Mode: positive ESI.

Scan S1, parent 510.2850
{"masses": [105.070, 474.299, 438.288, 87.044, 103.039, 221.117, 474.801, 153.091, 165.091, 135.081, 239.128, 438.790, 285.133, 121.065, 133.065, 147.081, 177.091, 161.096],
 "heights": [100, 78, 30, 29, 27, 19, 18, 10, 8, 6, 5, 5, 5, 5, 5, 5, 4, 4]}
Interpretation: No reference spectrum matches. Formula: undetermined. Small ions: 135.081 C9H11O+, 105.070 C8H9+, 103.039 C4H7O3+, 87.044 C4H7O2+. RT = 19.8 min

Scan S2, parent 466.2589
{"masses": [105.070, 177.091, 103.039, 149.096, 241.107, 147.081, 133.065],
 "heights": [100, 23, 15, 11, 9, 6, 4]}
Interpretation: C28H36NO5+; most likely C28H32O5 as [M+NH4]+. No structure assigned. (p = 0.86). RT = 19.8 min

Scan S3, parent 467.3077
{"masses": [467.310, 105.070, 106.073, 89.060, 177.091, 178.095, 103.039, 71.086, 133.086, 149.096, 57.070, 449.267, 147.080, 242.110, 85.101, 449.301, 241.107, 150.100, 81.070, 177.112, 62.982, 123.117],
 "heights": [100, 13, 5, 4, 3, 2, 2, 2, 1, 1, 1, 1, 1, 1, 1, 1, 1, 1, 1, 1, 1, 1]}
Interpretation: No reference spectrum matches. Formula: undetermined. Small ions: 149.096 C10H13O+, 133.086 C6H13O3+, 105.070 C8H9+, 103.039 C4H7O3+, 89.060 C4H9O2+, 85.101 C6H13+, 71.086 C5H11+, 57.070 C4H9+. Often a marker: 89.060 (polyethylene glycol unit); isomers are possible. RT = 19.8 min

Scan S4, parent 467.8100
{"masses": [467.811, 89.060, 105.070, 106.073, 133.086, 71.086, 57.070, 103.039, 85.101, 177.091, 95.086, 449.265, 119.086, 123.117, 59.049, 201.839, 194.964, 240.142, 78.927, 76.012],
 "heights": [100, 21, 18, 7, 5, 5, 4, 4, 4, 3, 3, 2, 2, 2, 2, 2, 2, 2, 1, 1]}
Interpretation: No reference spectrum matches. Formula: undetermined. Small ions: 133.086 C6H13O3+, 105.070 C8H9+, 103.039 C4H7O3+, 95.086 C7H11+, 89.060 C4H9O2+, 85.101 C6H13+, 71.086 C5H11+, 57.070 C4H9+. Often a marker: 133.086 (polyethylene glycol unit), 89.060 (polyethylene glycol unit); isomers are possible. RT = 19.9 min

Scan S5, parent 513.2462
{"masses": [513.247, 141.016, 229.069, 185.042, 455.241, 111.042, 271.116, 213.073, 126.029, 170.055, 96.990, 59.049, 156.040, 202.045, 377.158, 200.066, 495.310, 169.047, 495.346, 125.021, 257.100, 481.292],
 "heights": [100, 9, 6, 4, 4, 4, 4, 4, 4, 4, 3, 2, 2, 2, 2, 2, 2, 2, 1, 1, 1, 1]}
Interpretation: C27H38NaO8+; most likely C27H38O8 as [M+Na]+. No structure assigned. (p = 0.89). RT = 19.9 min

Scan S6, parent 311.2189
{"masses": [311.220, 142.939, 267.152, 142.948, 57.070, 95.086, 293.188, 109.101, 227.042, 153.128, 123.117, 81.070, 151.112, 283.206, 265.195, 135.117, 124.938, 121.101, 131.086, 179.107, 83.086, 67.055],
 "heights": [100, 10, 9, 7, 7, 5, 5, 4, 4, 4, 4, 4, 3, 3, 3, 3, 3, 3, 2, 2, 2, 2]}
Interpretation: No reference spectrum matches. Formula: undetermined. Small ions: 109.101 C8H13+, 95.086 C7H11+, 83.086 C6H11+, 81.070 C6H9+, 67.055 C5H7+, 57.070 C4H9+. RT = 20.0 min

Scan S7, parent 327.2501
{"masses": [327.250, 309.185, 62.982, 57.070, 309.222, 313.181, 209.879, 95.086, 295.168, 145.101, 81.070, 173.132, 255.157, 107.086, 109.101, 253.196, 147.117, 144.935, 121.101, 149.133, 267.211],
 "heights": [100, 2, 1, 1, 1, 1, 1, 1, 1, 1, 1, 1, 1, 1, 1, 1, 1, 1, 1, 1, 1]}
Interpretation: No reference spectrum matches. Formula: undetermined. Small ions: 121.101 C9H13+, 109.101 C8H13+, 107.086 C8H11+, 95.086 C7H11+, 81.070 C6H9+, 57.070 C4H9+. RT = 20.0 min

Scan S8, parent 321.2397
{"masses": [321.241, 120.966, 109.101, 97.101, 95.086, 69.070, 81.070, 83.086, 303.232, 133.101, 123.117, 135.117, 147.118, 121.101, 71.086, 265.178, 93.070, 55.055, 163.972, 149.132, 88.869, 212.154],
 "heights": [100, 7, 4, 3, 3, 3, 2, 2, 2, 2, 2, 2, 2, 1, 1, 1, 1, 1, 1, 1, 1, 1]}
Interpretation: Tentative composition C18H34NaO3+. (p = 0.60). RT = 20.1 min

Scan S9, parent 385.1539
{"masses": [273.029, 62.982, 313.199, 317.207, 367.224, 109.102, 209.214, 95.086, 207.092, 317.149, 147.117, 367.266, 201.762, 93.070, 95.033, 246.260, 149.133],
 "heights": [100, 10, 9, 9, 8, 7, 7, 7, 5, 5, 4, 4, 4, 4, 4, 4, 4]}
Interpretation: [M+Na]+ of C20H27O4P; best candidate, uncertain: 2-Ethylhexyl diphenyl phosphate, CCCCC(CC)COP(=O)(Oc1ccccc1)Oc1ccccc1. (p = 0.65). RT = 20.2 min.
Structure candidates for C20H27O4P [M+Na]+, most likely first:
2-Ethylhexyl diphenyl phosphate, CCCCC(CC)COP(=O)(Oc1ccccc1)Oc1ccccc1 (0.65)
something else (0.35)

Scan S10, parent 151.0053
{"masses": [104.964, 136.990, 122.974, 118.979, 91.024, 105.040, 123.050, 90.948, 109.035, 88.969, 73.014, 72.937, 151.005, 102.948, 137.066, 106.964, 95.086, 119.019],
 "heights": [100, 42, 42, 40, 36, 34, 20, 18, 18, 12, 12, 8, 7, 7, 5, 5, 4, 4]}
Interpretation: Reads as iron adduct ion (FeC3H11O3+). (p = 0.97). RT = 20.2 min

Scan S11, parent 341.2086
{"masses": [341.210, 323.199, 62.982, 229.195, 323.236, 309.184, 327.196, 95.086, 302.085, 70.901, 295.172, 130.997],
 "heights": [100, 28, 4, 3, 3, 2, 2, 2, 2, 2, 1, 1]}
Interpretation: Tentative composition C17H34KO4+. This ion alone may not settle the call. (p = 0.84). RT = 20.2 min

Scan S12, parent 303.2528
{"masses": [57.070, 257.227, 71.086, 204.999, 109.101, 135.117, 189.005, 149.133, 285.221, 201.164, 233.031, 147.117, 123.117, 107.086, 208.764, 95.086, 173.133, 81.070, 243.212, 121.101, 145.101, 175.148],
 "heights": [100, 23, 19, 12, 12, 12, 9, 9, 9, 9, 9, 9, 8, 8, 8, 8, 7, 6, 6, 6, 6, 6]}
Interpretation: Fragment formulas: 135.117 C10H15+, 109.101 C8H13+, 71.086 C5H11+, 57.070 C4H9+. C17H35O4+; most likely C17H34O4 as [M+H]+. No structure assigned. (p = 0.76). RT = 20.2 min

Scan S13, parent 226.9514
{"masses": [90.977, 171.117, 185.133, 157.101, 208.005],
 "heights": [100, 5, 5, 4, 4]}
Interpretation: Reads as salt cluster ion (C3HO4F3Na3+). (p = 0.97). RT = 20.3 min

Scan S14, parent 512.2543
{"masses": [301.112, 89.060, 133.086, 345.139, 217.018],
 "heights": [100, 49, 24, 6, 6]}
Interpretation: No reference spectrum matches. Formula: undetermined. Small ions: 133.086 C6H13O3+, 89.060 C4H9O2+. Often a marker: 133.086 (polyethylene glycol unit), 89.060 (polyethylene glycol unit); isomers are possible. RT = 20.3 min

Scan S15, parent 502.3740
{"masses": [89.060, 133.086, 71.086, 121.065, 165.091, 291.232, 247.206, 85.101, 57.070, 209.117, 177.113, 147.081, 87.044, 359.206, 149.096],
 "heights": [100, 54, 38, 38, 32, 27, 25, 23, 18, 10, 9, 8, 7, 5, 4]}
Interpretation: Tentatively CCCCCCCCCc1ccc(OCCOCCOCCOCCOCCOCCO)cc1 or a related isomer (C27H48O7, [M+NH4]+). Class: Benzene and substituted derivatives. (p = 0.51). RT = 20.3 min.
Structure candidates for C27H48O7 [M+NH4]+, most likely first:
CCCCCCC(C)(C)c1ccc(OCCOCCOCCOCCOCCOCCO)cc1 (0.21)
CCCCCCCCCc1ccc(OCCOCCOCCOCCOCCOCCO)cc1 (0.14)
something else (0.65)

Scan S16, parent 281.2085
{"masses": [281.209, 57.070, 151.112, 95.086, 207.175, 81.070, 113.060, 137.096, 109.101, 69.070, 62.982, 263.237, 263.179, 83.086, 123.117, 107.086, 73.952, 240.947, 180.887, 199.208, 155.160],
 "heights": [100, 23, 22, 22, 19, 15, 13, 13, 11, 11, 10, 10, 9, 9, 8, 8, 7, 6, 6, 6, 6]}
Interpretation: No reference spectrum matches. Formula: undetermined. Small ions: 83.086 C6H11+, 81.070 C6H9+, 69.070 C5H9+, 57.070 C4H9+. RT = 20.4 min

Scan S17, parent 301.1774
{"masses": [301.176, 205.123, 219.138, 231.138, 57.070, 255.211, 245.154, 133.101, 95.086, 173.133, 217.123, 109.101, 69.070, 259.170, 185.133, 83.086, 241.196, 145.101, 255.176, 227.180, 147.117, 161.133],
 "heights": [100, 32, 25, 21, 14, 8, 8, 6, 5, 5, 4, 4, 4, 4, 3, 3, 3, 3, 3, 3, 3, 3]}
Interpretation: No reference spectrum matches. Formula: undetermined. Small ions: 173.133 C13H17+, 145.101 C11H13+, 133.101 C10H13+, 109.101 C8H13+, 95.086 C7H11+, 83.086 C6H11+, 69.070 C5H9+, 57.070 C4H9+. RT = 20.4 min

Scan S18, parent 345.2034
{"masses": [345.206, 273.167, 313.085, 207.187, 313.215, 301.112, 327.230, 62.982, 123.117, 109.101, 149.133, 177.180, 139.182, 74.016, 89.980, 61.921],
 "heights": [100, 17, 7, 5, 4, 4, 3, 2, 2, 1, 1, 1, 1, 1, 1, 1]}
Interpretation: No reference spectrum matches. Formula: undetermined. Small ions: 149.133 C11H17+, 123.117 C9H15+, 109.101 C8H13+. RT = 20.4 min

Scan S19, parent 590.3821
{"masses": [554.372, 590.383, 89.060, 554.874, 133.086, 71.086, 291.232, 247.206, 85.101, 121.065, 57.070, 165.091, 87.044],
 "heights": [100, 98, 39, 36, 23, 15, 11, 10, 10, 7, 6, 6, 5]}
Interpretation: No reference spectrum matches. Formula: undetermined. Small ions: 133.086 C6H13O3+, 121.065 C8H9O+, 89.060 C4H9O2+, 85.101 C6H13+, 71.086 C5H11+, 57.070 C4H9+. Often a marker: 133.086 (polyethylene glycol unit), 89.060 (polyethylene glycol unit); isomers are possible. RT = 20.4 min

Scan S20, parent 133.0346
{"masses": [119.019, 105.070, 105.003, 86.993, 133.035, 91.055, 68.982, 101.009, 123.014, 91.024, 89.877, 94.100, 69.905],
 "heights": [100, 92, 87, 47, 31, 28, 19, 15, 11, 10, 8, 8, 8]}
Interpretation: Reads as magnesium adduct ion (MgC3H9O4+). (p = 0.83). RT = 20.4 min

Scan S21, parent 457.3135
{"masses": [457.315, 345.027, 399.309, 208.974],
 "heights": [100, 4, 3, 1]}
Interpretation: Tentative composition C23H46NaO7+. This scan alone may not settle the call. RT = 20.5 min

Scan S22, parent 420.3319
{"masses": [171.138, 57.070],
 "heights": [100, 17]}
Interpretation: Fragment formulas: 171.138 C10H19O2+, 57.070 C4H9+. Tentative composition C22H46NO6+. (p = 0.87). RT = 20.6 min.
Structure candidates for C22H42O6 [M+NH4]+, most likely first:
Triethylene glycol bis(2-ethylhexanoate), CCCCC(CC)C(=O)OCCOCCOCCOC(=O)C(CC)CCCC (0.25)
2-[2-[2-(2-ethylhexanoyloxy)ethoxy]ethoxy]ethyl octanoate, CCCCCCCC(=O)OCCOCCOCCOC(=O)C(CC)CCCC (0.04)
something else (0.71)

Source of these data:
Acquired on: Q Exactive HF
Study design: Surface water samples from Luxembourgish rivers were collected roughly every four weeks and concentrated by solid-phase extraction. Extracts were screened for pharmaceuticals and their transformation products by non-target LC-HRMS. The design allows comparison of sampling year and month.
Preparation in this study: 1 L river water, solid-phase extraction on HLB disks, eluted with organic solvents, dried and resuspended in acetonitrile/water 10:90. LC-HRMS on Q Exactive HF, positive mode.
Setting: river, Luxembourg monitoring
Extract: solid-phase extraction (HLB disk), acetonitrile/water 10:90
Method: LC-HRMS Q Exactive HF, positive mode
Material: river surface water
Dataset: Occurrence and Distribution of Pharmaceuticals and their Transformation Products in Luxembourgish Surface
